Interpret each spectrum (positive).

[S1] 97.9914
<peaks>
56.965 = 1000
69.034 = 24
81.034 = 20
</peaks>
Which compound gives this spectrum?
Reads as inorganic or metal-containing ion. Confidence 0.80. Elutes at 15.0 min. Energy setting: 53.

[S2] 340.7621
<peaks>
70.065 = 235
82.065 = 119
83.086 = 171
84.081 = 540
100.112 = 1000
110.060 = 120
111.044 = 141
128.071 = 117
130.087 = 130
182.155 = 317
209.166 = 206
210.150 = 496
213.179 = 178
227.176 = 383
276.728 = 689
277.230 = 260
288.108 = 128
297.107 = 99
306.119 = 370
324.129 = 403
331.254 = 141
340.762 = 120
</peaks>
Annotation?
Small ions: 130.087 C6H12NO2+, 128.071 C6H10NO2+, 111.044 C6H7O2+, 110.060 C6H8NO+, 100.112 C6H14N+, 84.081 C5H10N+, 83.086 C6H11+, 82.065 C5H8N+, 70.065 C4H8N+. The spectrum may be mixed. Elutes at 15.1 min. Energy setting: 53.

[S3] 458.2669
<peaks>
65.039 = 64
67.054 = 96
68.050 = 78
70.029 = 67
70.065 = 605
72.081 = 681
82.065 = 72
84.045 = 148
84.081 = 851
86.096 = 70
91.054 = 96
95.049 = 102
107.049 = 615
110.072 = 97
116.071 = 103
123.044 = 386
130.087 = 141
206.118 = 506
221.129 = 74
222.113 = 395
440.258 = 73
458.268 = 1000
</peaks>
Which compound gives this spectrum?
Tentative formulas, best first: C23H41NO6P+, score 0.67; C25H36N3O5+, score 0.28. The first would be C23H40NO6P as [M+H]+. Assuming C23H41NO6P+: peaks explained: 222.113 C12H16NO3+, 206.118 C12H16NO2+, 130.087 C6H12NO2+, 123.044 C7H7O2+, 116.071 C5H10NO2+, 107.049 C7H7O+, 95.049 C6H7O+, 91.054 C7H7+, 86.096 C5H12N+, 84.081 C5H10N+, 84.045 C4H6NO+, 82.065 C5H8N+, 72.081 C4H10N+, 70.065 C4H8N+, 70.029 C3H4NO+, 68.050 C4H6N+, 67.054 C5H7+, 65.039 C5H5+. Elutes at 15.1 min. Energy setting: 53.

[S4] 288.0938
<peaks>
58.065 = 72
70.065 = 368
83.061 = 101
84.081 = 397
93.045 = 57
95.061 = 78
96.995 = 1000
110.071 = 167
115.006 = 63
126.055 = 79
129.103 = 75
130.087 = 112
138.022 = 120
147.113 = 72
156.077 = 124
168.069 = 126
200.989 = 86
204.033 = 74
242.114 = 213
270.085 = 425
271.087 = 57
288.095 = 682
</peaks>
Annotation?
Small ions: 156.077 C6H10N3O2+, 126.055 C6H8NO2+, 110.071 C5H8N3+, 95.061 C5H7N2+, 93.045 C5H5N2+, 84.081 C5H10N+, 83.061 C4H7N2+, 70.065 C4H8N+, 58.065 C3H8N+. The spectrum may be mixed. Elutes at 15.1 min. Energy setting: 53.

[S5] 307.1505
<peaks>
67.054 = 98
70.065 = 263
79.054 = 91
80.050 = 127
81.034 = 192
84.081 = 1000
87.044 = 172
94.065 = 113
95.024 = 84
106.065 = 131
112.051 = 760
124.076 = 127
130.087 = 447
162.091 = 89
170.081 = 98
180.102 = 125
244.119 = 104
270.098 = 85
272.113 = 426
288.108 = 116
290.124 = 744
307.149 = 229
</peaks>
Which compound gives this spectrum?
Ion C12H23N2O7+, likely [M+H]+ of C12H22N2O7; structure open. Confidence 0.77. Elutes at 15.1 min. Energy setting: 53.
Annotated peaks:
- 307.149 C12H23N2O7+ (precursor)
- 290.124 C12H20NO7+
- 272.113 C12H18NO6+
- 244.119 C11H18NO5+
- 180.102 C10H14NO2+
- 170.081 C8H12NO3+
- 162.091 C10H12NO+
- 130.087 C6H12NO2+
- 124.076 C7H10NO+
- 106.065 C7H8N+
- 95.024 C4H3N2O+
- 94.065 C6H8N+
- 87.044 C4H7O2+
- 84.081 C5H10N+
- 81.034 C5H5O+
- 80.050 C5H6N+
- 79.054 C6H7+
- 70.065 C4H8N+
- 67.054 C5H7+

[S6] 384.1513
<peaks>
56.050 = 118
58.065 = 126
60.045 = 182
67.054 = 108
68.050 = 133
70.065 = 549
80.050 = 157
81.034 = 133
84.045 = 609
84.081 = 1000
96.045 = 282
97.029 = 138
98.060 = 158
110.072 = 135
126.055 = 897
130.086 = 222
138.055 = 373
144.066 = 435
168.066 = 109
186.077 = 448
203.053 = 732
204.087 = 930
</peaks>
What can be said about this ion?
Tentatively Gal.beta.1-4GlcNAc, CC(=O)NC1C(O)OC(CO)C(OC2OC(CO)C(O)C(O)C2O)C1O or a related isomer (C14H25NO11, [M+H]+). Confidence 0.67. Elutes at 15.1 min. Energy setting: 53.
Annotated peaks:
- 204.087 C8H14NO5+
- 186.077 C8H12NO4+
- 168.066 C8H10NO3+
- 144.066 C6H10NO3+
- 138.055 C7H8NO2+
- 130.086 C6H12NO2+
- 126.055 C6H8NO2+
- 98.060 C5H8NO+
- 97.029 C5H5O2+
- 96.045 C5H6NO+
- 84.081 C5H10N+
- 84.045 C4H6NO+
- 81.034 C5H5O+
- 80.050 C5H6N+
- 70.065 C4H8N+
- 68.050 C4H6N+
- 67.054 C5H7+
- 60.045 C2H6NO+
- 58.065 C3H8N+
- 56.050 C3H6N+

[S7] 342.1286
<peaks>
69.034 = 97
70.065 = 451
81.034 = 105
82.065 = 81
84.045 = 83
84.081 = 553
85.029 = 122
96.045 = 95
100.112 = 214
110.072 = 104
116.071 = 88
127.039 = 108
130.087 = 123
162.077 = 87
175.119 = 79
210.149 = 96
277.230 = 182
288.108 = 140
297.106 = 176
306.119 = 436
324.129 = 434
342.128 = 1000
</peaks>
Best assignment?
Ion formula probably C12H21N3NaO7+. This ion alone may not settle the call. Confidence 0.53. The spectrum may be mixed. Elutes at 15.1 min. Energy setting: 53.
Annotated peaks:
- 342.128 C12H21N3NaO7+ (precursor)
- 297.106 C11H18N2NaO6+
- 288.108 C12H18NO7+
- 162.077 C6H12NO4+
- 130.087 C6H12NO2+
- 127.039 C6H7O3+
- 116.071 C5H10NO2+
- 110.072 C5H8N3+
- 100.112 C6H14N+
- 96.045 C5H6NO+
- 85.029 C4H5O2+
- 84.081 C5H10N+
- 84.045 C4H6NO+
- 82.065 C5H8N+
- 81.034 C5H5O+
- 70.065 C4H8N+
- 69.034 C4H5O+

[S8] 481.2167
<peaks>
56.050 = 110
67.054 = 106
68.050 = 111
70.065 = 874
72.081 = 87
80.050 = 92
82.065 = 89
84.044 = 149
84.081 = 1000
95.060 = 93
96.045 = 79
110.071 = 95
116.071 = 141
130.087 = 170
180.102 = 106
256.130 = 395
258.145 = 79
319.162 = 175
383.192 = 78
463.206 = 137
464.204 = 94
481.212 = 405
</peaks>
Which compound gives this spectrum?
Tentative formulas, best first: C19H29N8O7+, score 0.19. Neutral losses: H2O to 463.206. Small ions: 130.087 C6H12NO2+, 116.071 C5H10NO2+, 110.071 C5H8N3+, 96.045 C5H6NO+, 95.060 C5H7N2+, 84.081 C5H10N+, 84.044 C4H6NO+, 82.065 C5H8N+, 80.050 C5H6N+, 72.081 C4H10N+, 70.065 C4H8N+, 68.050 C4H6N+, 67.054 C5H7+, 56.050 C3H6N+. Elutes at 15.1 min. Energy setting: 53.

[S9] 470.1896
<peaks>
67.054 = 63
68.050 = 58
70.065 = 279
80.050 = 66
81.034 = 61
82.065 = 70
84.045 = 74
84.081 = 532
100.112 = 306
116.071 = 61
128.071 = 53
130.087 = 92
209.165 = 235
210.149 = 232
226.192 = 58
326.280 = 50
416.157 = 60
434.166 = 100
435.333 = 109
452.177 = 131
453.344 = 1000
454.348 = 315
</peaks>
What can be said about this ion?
Small ions: 130.087 C6H12NO2+, 128.071 C6H10NO2+, 116.071 C5H10NO2+, 100.112 C6H14N+, 84.081 C5H10N+, 84.045 C4H6NO+, 82.065 C5H8N+, 81.034 C5H5O+, 80.050 C5H6N+, 70.065 C4H8N+, 68.050 C4H6N+, 67.054 C5H7+. The spectrum may be mixed. Elutes at 15.1 min. Energy setting: 53.

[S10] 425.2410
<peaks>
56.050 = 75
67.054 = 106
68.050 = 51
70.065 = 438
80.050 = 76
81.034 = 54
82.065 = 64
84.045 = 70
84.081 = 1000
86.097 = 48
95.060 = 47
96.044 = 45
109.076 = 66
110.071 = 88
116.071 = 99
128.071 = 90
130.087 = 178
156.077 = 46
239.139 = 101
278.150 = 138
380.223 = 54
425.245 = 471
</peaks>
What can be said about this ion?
Tentative formulas, best first: C20H33N4O6+, score 0.11. Small ions: 130.087 C6H12NO2+, 128.071 C6H10NO2+, 116.071 C5H10NO2+, 110.071 C5H8N3+, 109.076 C6H9N2+, 84.081 C5H10N+, 84.045 C4H6NO+, 82.065 C5H8N+, 81.034 C5H5O+, 80.050 C5H6N+, 70.065 C4H8N+, 68.050 C4H6N+, 67.054 C5H7+, 56.050 C3H6N+. Elutes at 15.1 min. Energy setting: 53.

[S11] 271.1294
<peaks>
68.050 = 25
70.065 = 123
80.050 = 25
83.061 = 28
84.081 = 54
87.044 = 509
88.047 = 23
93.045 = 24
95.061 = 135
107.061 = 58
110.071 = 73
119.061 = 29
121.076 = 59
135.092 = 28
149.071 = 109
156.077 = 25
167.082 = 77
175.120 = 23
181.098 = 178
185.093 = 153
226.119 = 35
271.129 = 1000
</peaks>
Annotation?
Tentative formulas, best first: C12H19N2O5+, score 0.73. The first would be C12H18N2O5 as [M+H]+. Assuming C12H19N2O5+: fragments: 185.093 C8H13N2O3+, 181.098 C9H13N2O2+, 167.082 C8H11N2O2+, 149.071 C8H9N2O+, 135.092 C8H11N2+, 121.076 C7H9N2+, 119.061 C7H7N2+, 107.061 C6H7N2+, 95.061 C5H7N2+, 93.045 C5H5N2+, 87.044 C4H7O2+, 84.081 C5H10N+, 83.061 C4H7N2+, 80.050 C5H6N+, 70.065 C4H8N+, 68.050 C4H6N+. Elutes at 15.2 min. Energy setting: 53.

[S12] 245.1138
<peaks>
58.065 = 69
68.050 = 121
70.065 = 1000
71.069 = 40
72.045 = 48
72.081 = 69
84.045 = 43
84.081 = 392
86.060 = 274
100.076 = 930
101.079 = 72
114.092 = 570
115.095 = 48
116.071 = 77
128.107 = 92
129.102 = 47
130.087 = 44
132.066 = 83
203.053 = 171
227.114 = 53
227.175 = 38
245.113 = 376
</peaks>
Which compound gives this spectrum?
Ion formula probably C10H17N2O5+. Confidence 0.79. Elutes at 15.2 min. Energy setting: 53.
Annotated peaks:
- 245.113 C10H17N2O5+ (precursor)
- 132.066 C5H10NO3+
- 130.087 C6H12NO2+
- 129.102 C6H13N2O+
- 128.107 C7H14NO+
- 116.071 C5H10NO2+
- 114.092 C6H12NO+
- 100.076 C5H10NO+
- 86.060 C4H8NO+
- 84.081 C5H10N+
- 84.045 C4H6NO+
- 72.081 C4H10N+
- 72.045 C3H6NO+
- 70.065 C4H8N+
- 68.050 C4H6N+
- 58.065 C3H8N+

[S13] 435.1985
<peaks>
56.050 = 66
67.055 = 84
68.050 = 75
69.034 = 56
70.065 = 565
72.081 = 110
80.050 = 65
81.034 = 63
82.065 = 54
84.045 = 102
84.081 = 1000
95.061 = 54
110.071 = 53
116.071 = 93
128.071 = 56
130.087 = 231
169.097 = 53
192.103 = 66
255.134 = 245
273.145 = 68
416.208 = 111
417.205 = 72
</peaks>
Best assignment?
Tentative formulas, best first: C18H31N2O10+, score 0.66. Assuming C18H31N2O10+: fragment formulas: 273.145 C12H21N2O5+, 255.134 C12H19N2O4+, 192.103 C11H14NO2+, 169.097 C8H13N2O2+, 130.087 C6H12NO2+, 128.071 C6H10NO2+, 116.071 C5H10NO2+, 95.061 C5H7N2+, 84.081 C5H10N+, 84.045 C4H6NO+, 82.065 C5H8N+, 81.034 C5H5O+, 80.050 C5H6N+, 72.081 C4H10N+, 70.065 C4H8N+, 69.034 C4H5O+, 68.050 C4H6N+, 67.055 C5H7+, 56.050 C3H6N+. Neutral losses: C6H12O6 to 255.134. Elutes at 15.2 min. Energy setting: 53.

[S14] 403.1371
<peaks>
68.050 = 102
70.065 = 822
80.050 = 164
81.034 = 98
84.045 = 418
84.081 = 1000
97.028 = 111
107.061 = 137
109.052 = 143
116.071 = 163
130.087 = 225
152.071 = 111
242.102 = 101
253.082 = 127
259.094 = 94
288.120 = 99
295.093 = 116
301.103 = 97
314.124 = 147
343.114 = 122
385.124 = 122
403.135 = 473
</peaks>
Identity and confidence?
Tentative formulas, best first: C17H19N6O6+, score 0.57. The first would be C17H18N6O6 as [M+H]+. Assuming C17H19N6O6+: assigned ions: 314.124 C15H16N5O3+, 295.093 C13H15N2O6+, 253.082 C11H13N2O5+, 242.102 C11H16NO5+, 152.071 C8H10NO2+, 130.087 C6H12NO2+, 116.071 C5H10NO2+, 107.061 C6H7N2+, 97.028 C5H5O2+, 84.081 C5H10N+, 84.045 C4H6NO+, 81.034 C5H5O+, 80.050 C5H6N+, 70.065 C4H8N+, 68.050 C4H6N+. The spectrum may be mixed. Elutes at 15.2 min. Energy setting: 53.

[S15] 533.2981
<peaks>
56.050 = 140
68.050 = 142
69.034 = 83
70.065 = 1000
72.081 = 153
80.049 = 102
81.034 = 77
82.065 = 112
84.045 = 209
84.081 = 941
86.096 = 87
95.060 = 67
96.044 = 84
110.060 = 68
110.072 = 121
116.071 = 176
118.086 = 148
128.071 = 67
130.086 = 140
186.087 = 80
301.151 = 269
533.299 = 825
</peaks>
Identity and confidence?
Tentative formulas, best first: C27H41N4O7+, score 0.49. Small ions: 130.086 C6H12NO2+, 128.071 C6H10NO2+, 118.086 C5H12NO2+, 116.071 C5H10NO2+, 110.072 C5H8N3+, 110.060 C6H8NO+, 96.044 C5H6NO+, 95.060 C5H7N2+, 86.096 C5H12N+, 84.081 C5H10N+, 84.045 C4H6NO+, 82.065 C5H8N+, 81.034 C5H5O+, 80.049 C5H6N+, 72.081 C4H10N+, 70.065 C4H8N+, 69.034 C4H5O+, 68.050 C4H6N+, 56.050 C3H6N+. Elutes at 15.2 min. Energy setting: 53.

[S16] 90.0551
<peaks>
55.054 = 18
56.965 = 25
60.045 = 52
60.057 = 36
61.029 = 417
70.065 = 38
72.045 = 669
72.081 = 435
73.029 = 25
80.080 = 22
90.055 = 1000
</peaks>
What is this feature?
Ion formula probably C3H8NO2+. May be an in-source fragment. Confidence 0.79. Elutes at 15.2 min. Energy setting: 53.
Annotated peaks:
- 90.055 C3H8NO2+ (precursor)
- 72.045 C3H6NO+
- 61.029 C2H5O2+
- 60.045 C2H6NO+

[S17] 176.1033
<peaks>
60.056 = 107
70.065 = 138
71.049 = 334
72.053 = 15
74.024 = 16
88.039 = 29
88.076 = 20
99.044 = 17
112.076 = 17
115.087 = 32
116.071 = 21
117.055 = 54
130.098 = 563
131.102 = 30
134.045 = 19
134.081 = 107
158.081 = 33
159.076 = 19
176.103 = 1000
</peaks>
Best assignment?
[M+H]+ of C6H13N3O3; best candidate, uncertain: 5-Guanidino-2-hydroxypentanoic acid, N=C(N)NCCCC(O)C(=O)O. Confidence 0.61. Elutes at 15.2 min. Energy setting: 53.
Annotated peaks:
- 176.103 C6H14N3O3+ (precursor)
- 134.081 C5H12NO3+
- 130.098 C5H12N3O+
- 117.055 C5H9O3+
- 115.087 C5H11N2O+
- 88.039 C3H6NO2+
- 71.049 C4H7O+
- 70.065 C4H8N+
Possible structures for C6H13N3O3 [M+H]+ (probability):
- 5-Guanidino-2-hydroxypentanoic acid, N=C(N)NCCCC(O)C(=O)O 0.61
- other 0.39

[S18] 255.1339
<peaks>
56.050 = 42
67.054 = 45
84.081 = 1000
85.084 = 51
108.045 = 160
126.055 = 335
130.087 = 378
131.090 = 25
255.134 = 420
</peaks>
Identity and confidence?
Ion C12H19N2O4+, likely [M+H]+ of C12H18N2O4; structure open. Likely class: Carboxylic acids and derivatives. Confidence 0.73. Elutes at 15.2 min. Energy setting: 53.
Annotated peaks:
- 255.134 C12H19N2O4+ (precursor)
- 130.087 C6H12NO2+
- 126.055 C6H8NO2+
- 108.045 C6H6NO+
- 84.081 C5H10N+
- 67.054 C5H7+
- 56.050 C3H6N+
Possible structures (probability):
- NC(CCCC[n+]1cc(O)cc(CO)c1)C(=O)O as [M]+ 0.12
- Pyridosine, Cc1cc(=O)c(O)cn1CCCCC(N)C(=O)O as [M+H]+ 0.10
- Cc1c(O)c(=O)ccn1CCCCC(N)C(=O)O as [M+H]+ 0.04
- other 0.74

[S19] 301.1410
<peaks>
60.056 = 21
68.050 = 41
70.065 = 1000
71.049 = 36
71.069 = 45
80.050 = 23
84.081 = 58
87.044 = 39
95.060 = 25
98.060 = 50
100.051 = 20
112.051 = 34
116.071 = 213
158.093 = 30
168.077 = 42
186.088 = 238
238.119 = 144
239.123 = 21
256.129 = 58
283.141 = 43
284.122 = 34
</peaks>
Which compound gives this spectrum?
Small ions: 116.071 C5H10NO2+, 84.081 C5H10N+, 70.065 C4H8N+. The spectrum may be mixed. Elutes at 15.2 min. Energy setting: 53.

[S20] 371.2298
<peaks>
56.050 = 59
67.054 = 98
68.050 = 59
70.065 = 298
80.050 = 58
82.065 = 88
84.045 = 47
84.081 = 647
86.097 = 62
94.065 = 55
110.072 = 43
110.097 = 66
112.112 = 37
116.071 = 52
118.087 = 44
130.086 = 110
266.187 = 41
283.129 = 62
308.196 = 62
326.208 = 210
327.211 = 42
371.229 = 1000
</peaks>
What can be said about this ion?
Ion formula probably C17H31N4O5+. The call may need more than this one scan. Confidence 0.79. Elutes at 15.3 min. Energy setting: 53.
Annotated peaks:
- 371.229 C17H31N4O5+ (precursor)
- 326.208 C16H28N3O4+
- 308.196 C16H26N3O3+
- 283.129 C13H19N2O5+
- 266.187 C14H24N3O2+
- 130.086 C6H12NO2+
- 118.087 C5H12NO2+
- 116.071 C5H10NO2+
- 112.112 C7H14N+
- 110.097 C7H12N+
- 110.072 C5H8N3+
- 94.065 C6H8N+
- 86.097 C5H12N+
- 84.081 C5H10N+
- 84.045 C4H6NO+
- 82.065 C5H8N+
- 80.050 C5H6N+
- 70.065 C4H8N+
- 68.050 C4H6N+
- 67.054 C5H7+
- 56.050 C3H6N+
Possible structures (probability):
- Glu-Lys-Leu, CC(C)CC(NC(=O)C(CCCCN)NC(=O)C(N)CCC(=O)O)C(=O)O as [M+H-H2O]+ 0.04
- CC(C)CC(NC(=O)C(CCCCN)NC(=O)C1CCC(=O)N1)C(=O)O as [M+H]+ (in silico) 0.03
- Glu-Lys-Ile, CCC(C)C(NC(=O)C(CCCCN)NC(=O)C(N)CCC(=O)O)C(=O)O as [M+H-H2O]+ 0.03
- other 0.90

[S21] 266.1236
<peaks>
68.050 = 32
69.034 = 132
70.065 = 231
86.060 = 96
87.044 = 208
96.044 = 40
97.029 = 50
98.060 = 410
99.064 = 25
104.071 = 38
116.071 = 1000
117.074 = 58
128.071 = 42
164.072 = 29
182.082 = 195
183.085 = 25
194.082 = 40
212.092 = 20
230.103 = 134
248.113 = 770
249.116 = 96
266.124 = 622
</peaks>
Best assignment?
Tentatively 1-[(3-carboxypropyl)amino]-1-deoxy-fructofuranose, O=C(O)CCCNCC1(O)OC(CO)C(O)C1O or a related isomer (C10H19NO7, [M+H]+). Confidence 0.50. Elutes at 15.3 min. Energy setting: 53.
Annotated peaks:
- 266.124 C10H20NO7+ (precursor)
- 248.113 C10H18NO6+
- 230.103 C10H16NO5+
- 182.082 C9H12NO3+
- 128.071 C6H10NO2+
- 116.071 C5H10NO2+
- 98.060 C5H8NO+
- 97.029 C5H5O2+
- 96.044 C5H6NO+
- 87.044 C4H7O2+
- 86.060 C4H8NO+
- 70.065 C4H8N+
- 69.034 C4H5O+
Possible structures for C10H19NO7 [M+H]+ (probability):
- 1-[(3-carboxypropyl)amino]-1-deoxy-fructofuranose, O=C(O)CCCNCC1(O)OC(CO)C(O)C1O 0.29
- O=C(O)CCCNCC1(O)OCC(O)C(O)C1O 0.03
- other 0.68

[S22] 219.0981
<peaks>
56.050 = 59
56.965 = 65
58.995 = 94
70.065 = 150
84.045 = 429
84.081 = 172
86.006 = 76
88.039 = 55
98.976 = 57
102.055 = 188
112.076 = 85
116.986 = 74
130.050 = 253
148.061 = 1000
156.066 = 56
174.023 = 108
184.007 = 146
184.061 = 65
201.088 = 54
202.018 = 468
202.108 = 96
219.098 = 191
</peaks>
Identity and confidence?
Tentatively Alanine glutamate, CC(N)C(=O)NC(CCC(=O)O)C(=O)O or a related isomer (C8H14N2O5, [M+H]+). Confidence 0.65. Elutes at 15.3 min. Energy setting: 53.
Annotated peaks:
- 219.098 C8H15N2O5+ (precursor)
- 201.088 C8H13N2O4+
- 184.061 C8H10NO4+
- 156.066 C7H10NO3+
- 148.061 C5H10NO4+
- 130.050 C5H8NO3+
- 112.076 C6H10NO+
- 102.055 C4H8NO2+
- 88.039 C3H6NO2+
- 84.081 C5H10N+
- 84.045 C4H6NO+
- 70.065 C4H8N+
- 56.050 C3H6N+
Possible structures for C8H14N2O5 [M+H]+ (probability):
- Alanine glutamate, CC(N)C(=O)NC(CCC(=O)O)C(=O)O 0.65
- other 0.35

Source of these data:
Source given for the study: Mus musculus
Mass spectrometer: Thermo Q Exactive Orbitrap
Preparation in this study: Stool homogenized in 50% acetonitrile, extracted with cold methanol containing labelled internal standards; 10 uL injected on HILIC (ZIC-pHILIC) LC-MS, Q Exactive Orbitrap, full scan with polarity switching, 85-1275 m/z; IDEOM processing.
Run details: chromatography: HILIC; Merck SeQuant ZIC-pHILIC (150 x 2.1mm,5um); material: Feces
Project: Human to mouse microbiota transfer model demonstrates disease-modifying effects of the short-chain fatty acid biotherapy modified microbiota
